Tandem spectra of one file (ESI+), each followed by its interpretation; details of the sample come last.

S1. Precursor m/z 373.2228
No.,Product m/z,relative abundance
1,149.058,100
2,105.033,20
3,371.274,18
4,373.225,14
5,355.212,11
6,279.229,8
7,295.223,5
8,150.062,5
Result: Candidate ion formulas, none certain: C20H29N4O3+ (score 0.14, explains 71%). Mass differences fit H2O to 355.212. Eluted at 6.2 min.

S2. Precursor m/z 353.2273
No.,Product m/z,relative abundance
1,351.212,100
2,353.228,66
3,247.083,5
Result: Candidate ion formulas, none certain: C19H33N2O2S+ (score 0.43, explains 64%); C15H33N2O7+ (score 0.26, explains 61%). Eluted at 5.0 min.

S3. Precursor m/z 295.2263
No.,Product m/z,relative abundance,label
1,215.023,100,
2,197.012,77,
3,151.112,57,C10H15O+
4,179.143,39,C12H19O+
5,179.002,36,
6,93.070,33,C7H9+
7,105.034,26,C7H5O+
8,160.991,24,
9,277.217,24,C18H29O2+
10,163.113,19,C11H15O+
11,119.086,19,C9H11+
12,135.117,18,C10H15+
13,105.070,18,C8H9+
14,161.133,17,C12H17+
15,121.101,15,C9H13+
16,95.085,15,C7H11+
17,109.101,15,C8H13+
18,107.084,14,C8H11+
19,91.053,14,C7H7+
20,97.065,13,C6H9O+
21,137.095,13,C9H13O+
22,79.054,12,C6H7+
Result: Ion C18H31O3+, likely [M+H]+ of C18H30O3; structure open. Confidence 0.82. Eluted at 6.7 min.

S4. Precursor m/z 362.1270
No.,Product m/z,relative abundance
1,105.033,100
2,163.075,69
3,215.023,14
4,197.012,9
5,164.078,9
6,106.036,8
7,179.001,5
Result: Candidate ion formulas, none certain: C17H21N3O4P+ (score 0.13, explains 94%). Eluted at 6.6 min.

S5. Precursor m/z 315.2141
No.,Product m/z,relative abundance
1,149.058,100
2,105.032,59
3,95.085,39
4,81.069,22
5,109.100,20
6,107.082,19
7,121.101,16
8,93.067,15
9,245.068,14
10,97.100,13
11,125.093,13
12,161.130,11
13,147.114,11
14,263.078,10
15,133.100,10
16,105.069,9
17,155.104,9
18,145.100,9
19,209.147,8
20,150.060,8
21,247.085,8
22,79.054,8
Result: Low-mass fragments fit 97.100 C7H13+. Eluted at 5.7 min.

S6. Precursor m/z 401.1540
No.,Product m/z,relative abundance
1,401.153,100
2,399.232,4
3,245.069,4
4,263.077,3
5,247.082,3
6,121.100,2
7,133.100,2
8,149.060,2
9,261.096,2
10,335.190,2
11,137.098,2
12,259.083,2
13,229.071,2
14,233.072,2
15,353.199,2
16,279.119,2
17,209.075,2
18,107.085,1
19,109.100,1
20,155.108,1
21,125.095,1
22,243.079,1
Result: Low-mass fragments fit 137.098 C9H13O+. Eluted at 5.2 min.

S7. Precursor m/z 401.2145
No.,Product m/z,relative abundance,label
1,125.095,100,C8H13O+
2,189.110,67,
3,227.126,58,C12H19O4+
4,97.100,54,C7H13+
5,83.085,48,C6H11+
6,401.213,46,C20H33O8+ (precursor)
7,157.084,41,
8,213.111,34,C11H17O4+
9,171.102,34,C9H15O3+
10,245.137,31,C12H21O5+
11,111.079,29,C7H11O+
12,107.083,28,
13,175.094,26,
14,217.143,25,C11H21O4+
15,153.089,21,C9H13O2+
16,245.063,18,C10H13O7+
17,135.080,18,C9H11O+
18,263.079,17,C10H15O8+
19,151.111,17,C10H15O+
20,163.074,16,C10H11O2+
21,399.217,16,
22,105.033,15,C7H5O+
Result: Tentative composition C20H33O8+. This ion alone may not settle the call. Confidence 0.56. Eluted at 4.6 min.

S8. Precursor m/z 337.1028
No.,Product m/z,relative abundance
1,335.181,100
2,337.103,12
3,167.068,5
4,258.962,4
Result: Tentative composition C18H18NaO5+. This ion alone may not settle the call. Some main peaks are unassigned, so the spectrum may be mixed. Eluted at 4.4 min.

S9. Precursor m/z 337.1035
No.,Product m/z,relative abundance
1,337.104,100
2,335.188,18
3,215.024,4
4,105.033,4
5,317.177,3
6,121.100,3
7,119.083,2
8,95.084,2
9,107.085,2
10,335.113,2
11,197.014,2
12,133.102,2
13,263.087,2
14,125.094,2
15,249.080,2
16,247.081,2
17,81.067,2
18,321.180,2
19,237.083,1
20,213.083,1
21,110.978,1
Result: Tentative composition C18H18NaO5+. This ion alone may not settle the call. Eluted at 6.5 min.

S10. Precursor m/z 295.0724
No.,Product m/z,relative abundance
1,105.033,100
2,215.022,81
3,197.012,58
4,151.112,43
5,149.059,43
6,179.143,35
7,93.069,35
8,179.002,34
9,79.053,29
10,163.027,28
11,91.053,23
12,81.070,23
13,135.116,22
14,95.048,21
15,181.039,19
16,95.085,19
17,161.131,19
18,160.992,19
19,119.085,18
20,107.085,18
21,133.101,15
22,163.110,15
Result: Unassigned. Eluted at 6.7 min.

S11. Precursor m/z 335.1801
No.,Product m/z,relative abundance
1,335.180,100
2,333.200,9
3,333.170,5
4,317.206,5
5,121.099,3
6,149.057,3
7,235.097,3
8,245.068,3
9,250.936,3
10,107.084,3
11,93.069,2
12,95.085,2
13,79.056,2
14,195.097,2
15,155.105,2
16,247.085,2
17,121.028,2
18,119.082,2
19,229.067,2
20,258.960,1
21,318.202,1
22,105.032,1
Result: Tentative composition C17H28NaO5+. This ion alone may not settle the call. Eluted at 5.2 min.

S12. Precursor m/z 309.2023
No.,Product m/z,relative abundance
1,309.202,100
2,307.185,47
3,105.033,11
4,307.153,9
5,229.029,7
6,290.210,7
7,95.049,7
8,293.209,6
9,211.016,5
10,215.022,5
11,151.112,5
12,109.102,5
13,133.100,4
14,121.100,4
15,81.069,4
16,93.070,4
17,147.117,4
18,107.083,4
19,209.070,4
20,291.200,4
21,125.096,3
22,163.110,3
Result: Candidate ion formulas, none certain: C13H29N2O6+ (score 0.08, explains 67%). Eluted at 4.5 min.

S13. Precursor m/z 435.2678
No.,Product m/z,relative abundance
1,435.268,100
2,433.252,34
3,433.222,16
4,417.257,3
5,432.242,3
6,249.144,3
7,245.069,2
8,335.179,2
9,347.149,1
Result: Tentative composition C23H40NaO6+. This ion alone may not settle the call. Eluted at 5.1 min.

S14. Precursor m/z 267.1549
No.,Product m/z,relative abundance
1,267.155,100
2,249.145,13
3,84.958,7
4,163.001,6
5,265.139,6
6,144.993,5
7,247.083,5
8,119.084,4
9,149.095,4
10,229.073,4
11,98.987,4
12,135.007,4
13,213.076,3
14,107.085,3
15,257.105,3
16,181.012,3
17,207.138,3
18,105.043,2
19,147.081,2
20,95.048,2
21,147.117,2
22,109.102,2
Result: The ion is C13H24NaO4+. This scan alone may not settle the call. Eluted at 4.7 min.

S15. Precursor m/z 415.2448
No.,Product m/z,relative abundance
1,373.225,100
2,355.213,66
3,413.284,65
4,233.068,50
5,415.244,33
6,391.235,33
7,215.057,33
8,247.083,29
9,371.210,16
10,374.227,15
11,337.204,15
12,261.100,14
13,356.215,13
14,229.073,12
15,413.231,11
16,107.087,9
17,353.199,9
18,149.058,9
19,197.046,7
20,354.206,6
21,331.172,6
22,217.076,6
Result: Low-mass fragments fit 107.087 C8H11+. Eluted at 6.2 min.

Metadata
Organism: Homo sapiens
Mass spectrometer: impact
Preparation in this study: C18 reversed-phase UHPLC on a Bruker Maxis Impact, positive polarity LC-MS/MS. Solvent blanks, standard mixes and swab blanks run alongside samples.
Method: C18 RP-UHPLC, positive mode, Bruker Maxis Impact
Dataset: SEED - Disease-associated microbial species, for disease diagnosis and preventionof Type I diabetes
Accession: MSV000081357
